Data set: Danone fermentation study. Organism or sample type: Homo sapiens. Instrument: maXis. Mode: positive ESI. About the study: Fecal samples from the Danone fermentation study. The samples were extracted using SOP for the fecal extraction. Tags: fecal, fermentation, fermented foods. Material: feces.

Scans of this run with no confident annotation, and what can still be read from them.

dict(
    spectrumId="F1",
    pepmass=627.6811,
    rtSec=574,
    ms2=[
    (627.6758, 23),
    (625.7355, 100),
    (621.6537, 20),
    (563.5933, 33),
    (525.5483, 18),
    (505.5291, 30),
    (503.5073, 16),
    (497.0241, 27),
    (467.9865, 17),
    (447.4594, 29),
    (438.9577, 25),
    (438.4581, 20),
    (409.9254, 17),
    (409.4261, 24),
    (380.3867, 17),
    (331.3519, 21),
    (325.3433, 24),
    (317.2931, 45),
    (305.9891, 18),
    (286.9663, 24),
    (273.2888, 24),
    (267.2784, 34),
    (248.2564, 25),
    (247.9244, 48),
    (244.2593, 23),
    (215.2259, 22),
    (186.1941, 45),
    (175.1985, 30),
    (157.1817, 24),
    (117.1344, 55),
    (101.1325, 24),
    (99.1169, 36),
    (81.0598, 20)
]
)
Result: Fragments with one fitting formula: 101.1325 C7H17+, 99.1169 C7H15+. No formula scored well. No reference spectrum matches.

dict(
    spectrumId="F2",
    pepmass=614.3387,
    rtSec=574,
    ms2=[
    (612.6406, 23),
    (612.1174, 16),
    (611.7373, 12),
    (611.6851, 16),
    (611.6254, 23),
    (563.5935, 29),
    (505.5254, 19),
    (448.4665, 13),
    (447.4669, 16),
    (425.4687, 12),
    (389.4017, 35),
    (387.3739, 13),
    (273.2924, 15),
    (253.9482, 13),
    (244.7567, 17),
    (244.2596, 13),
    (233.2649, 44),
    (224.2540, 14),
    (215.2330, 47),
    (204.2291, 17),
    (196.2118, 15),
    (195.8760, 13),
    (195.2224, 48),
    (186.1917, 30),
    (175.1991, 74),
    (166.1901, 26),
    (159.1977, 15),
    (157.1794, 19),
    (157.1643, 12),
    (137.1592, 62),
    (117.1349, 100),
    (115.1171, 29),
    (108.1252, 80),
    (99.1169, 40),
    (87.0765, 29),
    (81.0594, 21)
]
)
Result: Fragments with one fitting formula: 99.1169 C7H15+. No formula scored well. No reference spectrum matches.

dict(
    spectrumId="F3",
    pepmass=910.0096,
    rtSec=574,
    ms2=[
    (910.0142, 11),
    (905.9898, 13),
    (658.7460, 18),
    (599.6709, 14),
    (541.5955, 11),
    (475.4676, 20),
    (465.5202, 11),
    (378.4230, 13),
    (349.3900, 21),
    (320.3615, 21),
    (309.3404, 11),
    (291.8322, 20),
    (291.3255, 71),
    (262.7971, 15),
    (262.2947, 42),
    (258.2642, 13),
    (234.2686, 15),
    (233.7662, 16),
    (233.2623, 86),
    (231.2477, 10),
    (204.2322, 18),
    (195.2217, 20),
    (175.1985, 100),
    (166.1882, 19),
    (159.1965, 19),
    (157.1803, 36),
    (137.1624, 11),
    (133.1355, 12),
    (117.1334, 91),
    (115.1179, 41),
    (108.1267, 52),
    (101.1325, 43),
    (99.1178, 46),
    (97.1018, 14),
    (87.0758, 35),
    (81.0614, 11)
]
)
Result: Fragments with one fitting formula: 101.1325 C7H17+, 97.1018 C7H13+. No formula scored well. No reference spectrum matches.

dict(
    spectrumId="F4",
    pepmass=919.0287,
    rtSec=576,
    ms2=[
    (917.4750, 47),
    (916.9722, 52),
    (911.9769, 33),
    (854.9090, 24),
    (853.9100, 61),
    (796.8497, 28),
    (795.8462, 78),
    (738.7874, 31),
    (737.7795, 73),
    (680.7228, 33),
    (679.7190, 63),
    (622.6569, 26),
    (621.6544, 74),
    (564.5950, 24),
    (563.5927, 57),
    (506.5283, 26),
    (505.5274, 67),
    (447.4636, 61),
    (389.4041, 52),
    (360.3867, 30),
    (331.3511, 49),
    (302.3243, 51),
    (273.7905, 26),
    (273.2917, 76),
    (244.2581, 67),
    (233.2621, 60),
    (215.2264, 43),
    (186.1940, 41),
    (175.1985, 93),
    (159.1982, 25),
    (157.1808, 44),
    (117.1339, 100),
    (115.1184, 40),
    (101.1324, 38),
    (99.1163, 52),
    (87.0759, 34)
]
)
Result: Fragments with one fitting formula: 101.1324 C7H17+, 99.1163 C7H15+. No formula scored well. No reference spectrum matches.

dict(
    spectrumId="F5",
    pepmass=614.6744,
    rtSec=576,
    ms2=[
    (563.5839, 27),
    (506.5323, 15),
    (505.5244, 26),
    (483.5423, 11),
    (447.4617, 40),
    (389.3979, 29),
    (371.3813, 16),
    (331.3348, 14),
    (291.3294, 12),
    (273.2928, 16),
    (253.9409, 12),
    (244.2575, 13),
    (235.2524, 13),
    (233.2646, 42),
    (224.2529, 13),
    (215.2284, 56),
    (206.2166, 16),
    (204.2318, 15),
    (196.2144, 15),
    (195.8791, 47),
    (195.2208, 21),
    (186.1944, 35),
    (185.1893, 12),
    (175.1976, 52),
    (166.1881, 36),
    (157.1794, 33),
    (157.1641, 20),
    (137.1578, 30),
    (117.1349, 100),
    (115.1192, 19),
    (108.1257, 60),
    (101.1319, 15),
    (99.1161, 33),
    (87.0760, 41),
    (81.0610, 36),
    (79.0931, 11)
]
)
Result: Fragments with one fitting formula: 101.1319 C7H17+, 99.1161 C7H15+. No formula scored well. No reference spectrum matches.

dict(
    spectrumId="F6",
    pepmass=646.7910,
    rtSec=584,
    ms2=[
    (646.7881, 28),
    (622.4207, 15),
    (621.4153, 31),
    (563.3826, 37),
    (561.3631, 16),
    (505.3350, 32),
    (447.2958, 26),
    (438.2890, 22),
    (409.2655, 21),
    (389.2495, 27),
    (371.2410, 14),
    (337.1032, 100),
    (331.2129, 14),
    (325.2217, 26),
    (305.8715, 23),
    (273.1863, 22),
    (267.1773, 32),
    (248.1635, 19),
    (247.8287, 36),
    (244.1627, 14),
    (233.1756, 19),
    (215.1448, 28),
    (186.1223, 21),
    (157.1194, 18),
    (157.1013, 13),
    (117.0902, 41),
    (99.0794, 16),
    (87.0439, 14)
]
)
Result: Fragments with one fitting formula: 157.1013 C12H13+, 87.0439 C4H7O2+. No formula scored well. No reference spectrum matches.

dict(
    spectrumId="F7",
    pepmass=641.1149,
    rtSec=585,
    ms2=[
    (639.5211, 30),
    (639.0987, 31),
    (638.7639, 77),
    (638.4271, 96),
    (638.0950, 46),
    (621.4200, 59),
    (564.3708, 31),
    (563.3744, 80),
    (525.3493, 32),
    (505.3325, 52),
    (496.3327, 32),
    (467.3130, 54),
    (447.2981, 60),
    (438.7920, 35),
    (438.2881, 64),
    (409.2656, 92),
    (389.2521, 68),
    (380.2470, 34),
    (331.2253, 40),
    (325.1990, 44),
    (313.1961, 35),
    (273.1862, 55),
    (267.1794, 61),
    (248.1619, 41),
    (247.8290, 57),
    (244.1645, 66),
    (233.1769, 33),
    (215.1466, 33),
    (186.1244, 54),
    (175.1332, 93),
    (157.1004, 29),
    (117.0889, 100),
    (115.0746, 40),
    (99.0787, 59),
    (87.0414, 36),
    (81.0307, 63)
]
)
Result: Ion formula probably C30H25O16+. This scan alone may not settle the call. Much of the strong signal is not assigned to this ion.

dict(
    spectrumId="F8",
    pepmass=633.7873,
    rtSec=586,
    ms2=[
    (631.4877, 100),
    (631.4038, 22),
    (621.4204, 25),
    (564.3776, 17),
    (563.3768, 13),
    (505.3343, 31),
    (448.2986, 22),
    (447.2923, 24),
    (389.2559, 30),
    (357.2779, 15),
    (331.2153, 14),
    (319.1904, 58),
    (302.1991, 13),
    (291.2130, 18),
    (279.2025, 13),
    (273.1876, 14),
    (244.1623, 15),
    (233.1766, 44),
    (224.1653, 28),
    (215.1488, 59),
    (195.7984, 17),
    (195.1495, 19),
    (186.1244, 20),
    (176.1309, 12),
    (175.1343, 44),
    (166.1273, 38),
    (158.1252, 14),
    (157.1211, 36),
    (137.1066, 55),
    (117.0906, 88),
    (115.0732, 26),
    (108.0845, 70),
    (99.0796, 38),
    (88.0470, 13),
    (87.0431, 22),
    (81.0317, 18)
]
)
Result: Fragments with one fitting formula: 137.1066 C8H13N2+, 87.0431 C4H7O2+. No formula scored well. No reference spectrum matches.
